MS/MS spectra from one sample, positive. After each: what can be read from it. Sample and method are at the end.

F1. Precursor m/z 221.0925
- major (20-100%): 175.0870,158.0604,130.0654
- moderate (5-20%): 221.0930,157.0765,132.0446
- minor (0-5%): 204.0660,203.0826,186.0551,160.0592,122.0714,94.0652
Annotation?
[M+H]+ of C11H12N2O3; best candidate, uncertain: Oxindolylalanine, NC(CC1C(=O)Nc2ccccc21)C(=O)O. Retention time: 56 s.
Chance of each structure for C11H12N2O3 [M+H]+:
  Oxindolylalanine, NC(CC1C(=O)Nc2ccccc21)C(=O)O (64%)
  O=C(O)C1CC2c3ccccc3NOC2N1 (4%)
  2-(3-amino-2-oxo-3,4-dihydro-1H-quinolin-4-yl)acetic acid, NC1C(=O)Nc2ccccc2C1CC(=O)O (4%)
  O=C(O)C1CC2(O)c3ccccc3NC2N1 (3%)
  other (25%)
Peaks:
  m/z 130.0654 C9H8N+ loss of C2H5NO3
  m/z 132.0446 C8H6NO+ loss of C3H7NO2
  m/z 157.0765 C10H9N2+ loss of CH2O2 + H2O
  m/z 158.0604 C10H8NO+ loss of CH5NO2
  m/z 175.0870 C10H11N2O+ loss of CH2O2
  m/z 204.0660 C11H10NO3+ loss of NH3
  m/z 221.0930 precursor

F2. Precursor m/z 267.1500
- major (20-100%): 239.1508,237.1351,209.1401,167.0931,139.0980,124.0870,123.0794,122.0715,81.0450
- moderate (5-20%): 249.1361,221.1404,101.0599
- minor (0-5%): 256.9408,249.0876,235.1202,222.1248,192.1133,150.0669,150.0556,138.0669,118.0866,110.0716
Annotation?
Fragments with one fitting formula: 81.0450 C4H5N2+. Retention time: 58 s.

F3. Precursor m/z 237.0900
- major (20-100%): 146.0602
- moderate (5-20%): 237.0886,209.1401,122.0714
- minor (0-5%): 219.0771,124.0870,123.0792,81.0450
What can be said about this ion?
Ion formula probably C11H13N2O4+. Retention time: 59 s.
Chance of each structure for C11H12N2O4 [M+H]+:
  Formylkynurenine, NC(CC(=O)c1ccccc1NC=O)C(=O)O (14%)
  3-(3-hydroxy-2-oxo-2,3-dihydro-1H-indol-3-yl)-alanine, NC(CC1(O)C(=O)Nc2ccccc21)C(=O)O (5%)
  4-(2-aminophenyl)-2-formamido-4-oxobutanoic acid, Nc1ccccc1C(=O)CC(NC=O)C(=O)O (3%)
  other (78%)
Peaks:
  m/z 146.0602 C9H8NO+ loss of C2H5NO3
  m/z 237.0886 precursor

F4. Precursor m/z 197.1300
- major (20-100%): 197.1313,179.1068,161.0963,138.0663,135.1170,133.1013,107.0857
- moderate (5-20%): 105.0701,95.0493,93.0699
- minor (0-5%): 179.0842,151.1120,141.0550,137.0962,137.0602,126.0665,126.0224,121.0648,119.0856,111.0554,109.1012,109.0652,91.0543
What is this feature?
Fragments with one fitting formula: 151.1120 C10H15O+, 135.1170 C10H15+, 133.1013 C10H13+, 111.0554 C5H7N2O+, 107.0857 C8H11+, 105.0701 C8H9+, 95.0493 C6H7O+, 93.0699 C7H9+. Retention time: 62 s.

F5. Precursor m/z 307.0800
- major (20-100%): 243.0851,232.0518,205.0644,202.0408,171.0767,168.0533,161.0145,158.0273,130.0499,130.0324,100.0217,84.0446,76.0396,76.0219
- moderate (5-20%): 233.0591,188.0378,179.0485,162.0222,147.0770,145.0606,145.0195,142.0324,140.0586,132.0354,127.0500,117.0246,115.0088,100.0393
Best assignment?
Fragments with one fitting formula: 171.0767 C7H11N2O3+, 147.0770 C5H11N2O3+, 145.0606 C5H9N2O3+, 130.0499 C5H8NO3+, 127.0500 C5H7N2O2+, 100.0393 C4H6NO2+, 84.0446 C4H6NO+, 76.0396 C2H6NO2+. Possible markers: 84.0446 (glutamate or glutamine fragment). Retention time: 62 s.

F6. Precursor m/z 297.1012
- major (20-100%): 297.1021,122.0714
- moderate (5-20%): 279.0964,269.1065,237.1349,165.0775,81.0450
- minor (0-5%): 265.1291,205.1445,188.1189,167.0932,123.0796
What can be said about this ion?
Ion formula probably C12H17N4O3S+. Retention time: 63 s.
Peaks:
  m/z 81.0450 C4H5N2+
  m/z 122.0714 C6H8N3+
  m/z 165.0775 C7H9N4O+
  m/z 237.1349 C11H17N4O2+ loss of COS
  m/z 269.1065 C11H17N4O2S+ loss of CO
  m/z 297.1021 precursor

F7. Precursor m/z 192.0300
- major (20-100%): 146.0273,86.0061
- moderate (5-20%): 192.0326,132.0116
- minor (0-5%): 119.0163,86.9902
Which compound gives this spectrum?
C6H10NO4S+; most likely C6H9NO4S as [M+H]+. No structure assigned. Class: Carboxylic acids and derivatives. Retention time: 66 s.
Peaks:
  m/z 86.0061 C3H4NS+
  m/z 132.0116 C4H6NO2S+ loss of C2H4O2
  m/z 146.0273 C5H8NO2S+ loss of CH2O2
  m/z 192.0326 precursor

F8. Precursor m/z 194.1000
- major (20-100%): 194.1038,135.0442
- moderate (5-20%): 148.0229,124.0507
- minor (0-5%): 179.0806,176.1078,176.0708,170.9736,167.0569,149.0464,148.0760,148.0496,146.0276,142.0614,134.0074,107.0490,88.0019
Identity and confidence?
Unassigned. Retention time: 67 s.

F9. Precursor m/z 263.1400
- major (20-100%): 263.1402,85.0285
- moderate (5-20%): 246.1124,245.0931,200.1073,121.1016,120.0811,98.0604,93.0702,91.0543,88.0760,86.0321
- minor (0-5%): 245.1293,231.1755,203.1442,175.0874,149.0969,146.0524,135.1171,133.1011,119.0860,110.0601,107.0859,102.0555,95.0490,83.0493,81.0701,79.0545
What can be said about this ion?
Ion formula probably C14H19N2O3+. This scan alone may not settle the call. Retention time: 68 s.
Peaks:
  m/z 79.0545 C6H7+
  m/z 81.0701 C6H9+
  m/z 83.0493 C5H7O+
  m/z 85.0285 C4H5O2+
  m/z 88.0760 C4H10NO+
  m/z 91.0543 C7H7+
  m/z 93.0702 C7H9+
  m/z 95.0490 C6H7O+
  m/z 98.0604 C5H8NO+
  m/z 102.0555 C4H8NO2+
  m/z 107.0859 C8H11+
  m/z 110.0601 C6H8NO+
  m/z 119.0860 C9H11+
  m/z 120.0811 C8H10N+
  m/z 121.1016 C9H13+
  m/z 133.1011 C10H13+
  m/z 135.1171 C10H15+
  m/z 149.0969 C10H13O+
  m/z 175.0874 C10H11N2O+ loss of C4H8O2
  m/z 200.1073 C13H14NO+ loss of CH5NO2
  m/z 245.1293 C14H17N2O2+ loss of H2O
  m/z 246.1124 C14H16NO3+ loss of NH3
  m/z 263.1402 precursor

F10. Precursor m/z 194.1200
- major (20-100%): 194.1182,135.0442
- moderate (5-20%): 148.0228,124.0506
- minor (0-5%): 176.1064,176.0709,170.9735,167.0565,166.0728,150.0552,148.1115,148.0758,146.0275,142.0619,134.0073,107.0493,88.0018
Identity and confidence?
No annotation. Retention time: 69 s.

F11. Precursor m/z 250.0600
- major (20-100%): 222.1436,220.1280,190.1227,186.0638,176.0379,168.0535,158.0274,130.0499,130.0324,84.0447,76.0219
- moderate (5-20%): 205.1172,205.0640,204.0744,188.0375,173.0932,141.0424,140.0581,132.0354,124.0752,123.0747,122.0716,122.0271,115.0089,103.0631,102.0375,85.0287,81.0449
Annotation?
Fragments with one fitting formula: 130.0499 C5H8NO3+, 122.0716 C6H8N3+, 85.0287 C4H5O2+, 84.0447 C4H6NO+, 81.0449 C4H5N2+. Possible markers: 84.0447 (glutamate or glutamine fragment). Retention time: 70 s.

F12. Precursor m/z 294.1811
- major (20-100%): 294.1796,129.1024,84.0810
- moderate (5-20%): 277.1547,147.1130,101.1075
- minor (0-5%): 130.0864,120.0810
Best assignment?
Tentatively Lysylphenylalanine, NCCCCC(N)C(=O)NC(Cc1ccccc1)C(=O)O or a related isomer (C15H23N3O3, [M+H]+). Retention time: 71 s.
Chance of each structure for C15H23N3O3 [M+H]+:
  Lysylphenylalanine, NCCCCC(N)C(=O)NC(Cc1ccccc1)C(=O)O (59%)
  phenylalanyllysine, NCCCCC(NC(=O)C(N)Cc1ccccc1)C(=O)O (6%)
  other (35%)
Peaks:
  m/z 84.0810 C5H10N+
  m/z 101.1075 C5H13N2+
  m/z 120.0810 C8H10N+
  m/z 129.1024 C6H13N2O+
  m/z 147.1130 C6H15N2O2+
  m/z 277.1547 C15H21N2O3+ loss of NH3
  m/z 294.1796 precursor

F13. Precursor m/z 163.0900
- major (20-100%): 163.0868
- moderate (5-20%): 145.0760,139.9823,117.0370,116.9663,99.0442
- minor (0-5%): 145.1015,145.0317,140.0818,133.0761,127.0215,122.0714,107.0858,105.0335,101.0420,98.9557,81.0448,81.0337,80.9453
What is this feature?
Unknown. Retention time: 73 s.

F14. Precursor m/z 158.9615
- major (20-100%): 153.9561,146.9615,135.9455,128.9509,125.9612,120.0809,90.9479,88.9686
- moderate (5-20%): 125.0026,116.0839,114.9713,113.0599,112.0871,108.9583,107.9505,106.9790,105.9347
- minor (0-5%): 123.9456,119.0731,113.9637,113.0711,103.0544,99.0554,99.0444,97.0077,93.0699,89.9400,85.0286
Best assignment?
Likely inorganic or metal-containing ion. Retention time: 74 s.

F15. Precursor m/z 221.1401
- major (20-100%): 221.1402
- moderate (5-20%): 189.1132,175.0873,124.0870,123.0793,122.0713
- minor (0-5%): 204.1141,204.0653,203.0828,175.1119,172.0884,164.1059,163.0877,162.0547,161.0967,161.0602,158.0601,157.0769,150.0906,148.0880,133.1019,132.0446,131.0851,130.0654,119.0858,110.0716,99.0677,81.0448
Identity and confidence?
Ion formula probably C11H17N4O+. This spectrum alone may not be enough to confirm it. Retention time: 77 s.
Peaks:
  m/z 81.0448 C4H5N2+
  m/z 110.0716 C5H8N3+
  m/z 119.0858 C9H11+
  m/z 122.0713 C6H8N3+ loss of C5H9NO
  m/z 123.0793 C6H9N3+•
  m/z 124.0870 C6H10N3+ loss of C5H7NO
  m/z 130.0654 C9H8N+ loss of C2H9N3O
  m/z 132.0446 C8H6NO+ loss of C3H11N3
  m/z 150.0906 C9H12NO+ loss of C2H5N3
  m/z 157.0769 C10H9N2+ loss of CH8N2O
  m/z 163.0877 C9H11N2O+ loss of C2H6N2
  m/z 175.0873 C10H11N2O+ loss of CH6N2
  m/z 189.1132 C10H13N4+ loss of CH4O
  m/z 204.1141 C11H14N3O+ loss of NH3
  m/z 221.1402 precursor

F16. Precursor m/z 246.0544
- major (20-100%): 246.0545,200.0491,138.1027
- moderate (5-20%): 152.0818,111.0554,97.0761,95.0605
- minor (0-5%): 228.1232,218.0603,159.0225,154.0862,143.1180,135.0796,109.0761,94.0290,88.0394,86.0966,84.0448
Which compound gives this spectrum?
Ion formula probably C8H12N3O4S+. This scan alone may not settle the call. Retention time: 78 s.
Peaks:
  m/z 95.0605 C5H7N2+
  m/z 97.0761 C5H9N2+
  m/z 109.0761 C6H9N2+
  m/z 111.0554 C5H7N2O+
  m/z 138.1027 C7H12N3+
  m/z 152.0818 C7H10N3O+ loss of CH2O3S
  m/z 159.0225 C5H7N2O2S+ loss of C3H5NO2
  m/z 200.0491 C7H10N3O2S+ loss of CH2O2
  m/z 218.0603 C7H12N3O3S+ loss of CO
  m/z 246.0545 precursor

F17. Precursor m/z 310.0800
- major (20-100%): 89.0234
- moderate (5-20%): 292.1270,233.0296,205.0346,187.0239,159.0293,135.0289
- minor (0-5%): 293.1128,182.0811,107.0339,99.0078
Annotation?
Candidate ion formulas, none certain: C9H17N3O7P+ (score 0.09, explains 81%). Fragments with one fitting formula: 159.0293 C6H7O5+, 89.0234 C3H5O3+. Retention time: 82 s.

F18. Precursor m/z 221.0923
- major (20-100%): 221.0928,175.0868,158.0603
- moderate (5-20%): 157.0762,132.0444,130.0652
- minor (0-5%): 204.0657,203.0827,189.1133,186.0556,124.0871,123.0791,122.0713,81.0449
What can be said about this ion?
[M+H]+ of C11H12N2O3; best candidate, uncertain: Oxindolylalanine, NC(CC1C(=O)Nc2ccccc21)C(=O)O. Class: Indoles and derivatives. Retention time: 84 s.
Chance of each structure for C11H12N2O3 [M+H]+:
  Oxindolylalanine, NC(CC1C(=O)Nc2ccccc21)C(=O)O (64%)
  O=C(O)C1CC2c3ccccc3NOC2N1 (4%)
  2-(3-amino-2-oxo-3,4-dihydro-1H-quinolin-4-yl)acetic acid, NC1C(=O)Nc2ccccc2C1CC(=O)O (4%)
  O=C(O)C1CC2(O)c3ccccc3NC2N1 (3%)
  other (25%)
Peaks:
  m/z 130.0652 C9H8N+ loss of C2H5NO3
  m/z 132.0444 C8H6NO+ loss of C3H7NO2
  m/z 157.0762 C10H9N2+ loss of CH2O2 + H2O
  m/z 158.0603 C10H8NO+ loss of CH5NO2
  m/z 175.0868 C10H11N2O+ loss of CH2O2
  m/z 221.0928 precursor

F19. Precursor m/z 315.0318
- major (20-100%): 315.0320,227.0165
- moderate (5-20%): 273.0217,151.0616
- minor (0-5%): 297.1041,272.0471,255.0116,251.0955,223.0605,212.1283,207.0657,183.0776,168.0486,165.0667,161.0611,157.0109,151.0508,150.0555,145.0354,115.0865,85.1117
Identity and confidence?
Mass differences fit C2H2O to 273.0217. Retention time: 88 s.

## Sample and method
Source: Pseudo-nitzschia galaxiae
Mass spectrometer: Q-Exactive
Material: culture dissolved organic matter
Extract: unfiltered
Data set: Pseudonitzschia Metabolomes
